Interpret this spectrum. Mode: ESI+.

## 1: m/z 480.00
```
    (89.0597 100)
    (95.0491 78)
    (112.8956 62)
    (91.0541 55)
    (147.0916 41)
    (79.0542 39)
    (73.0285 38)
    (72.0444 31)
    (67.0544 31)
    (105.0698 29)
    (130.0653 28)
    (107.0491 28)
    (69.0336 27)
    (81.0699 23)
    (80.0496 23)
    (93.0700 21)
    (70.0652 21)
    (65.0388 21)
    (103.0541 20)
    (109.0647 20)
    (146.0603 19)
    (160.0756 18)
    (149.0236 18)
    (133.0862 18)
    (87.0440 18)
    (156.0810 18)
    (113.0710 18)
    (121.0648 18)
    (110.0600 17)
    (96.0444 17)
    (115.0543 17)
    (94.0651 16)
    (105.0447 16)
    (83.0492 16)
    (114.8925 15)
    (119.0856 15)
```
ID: Small ions: 160.0756 C10H10NO+, 156.0810 C11H10N+, 147.0916 C9H11N2+, 133.0862 C6H13O3+, 130.0653 C9H8N+, 121.0648 C8H9O+, 119.0856 C9H11+, 115.0543 C9H7+, 113.0710 C5H9N2O+, 110.0600 C6H8NO+, 109.0647 C7H9O+, 107.0491 C7H7O+, 105.0698 C8H9+, 105.0447 C6H5N2+, 103.0541 C8H7+, 96.0444 C5H6NO+, 95.0491 C6H7O+, 94.0651 C6H8N+, 93.0700 C7H9+, 91.0541 C7H7+, 89.0597 C4H9O2+, 87.0440 C4H7O2+, 83.0492 C5H7O+, 81.0699 C6H9+, 80.0496 C5H6N+, 79.0542 C6H7+, 73.0285 C3H5O2+, 72.0444 C3H6NO+, 70.0652 C4H8N+, 69.0336 C4H5O+, 67.0544 C5H7+, 65.0388 C5H5+. Possible markers: 133.0862 (polyethylene glycol unit), 130.0653 (indole methylene), 91.0541 (benzyl or tropylium). tR 3.2 min.

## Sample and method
Species named by the depositors: Water
This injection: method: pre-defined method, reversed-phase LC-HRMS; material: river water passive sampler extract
Keywords: Network
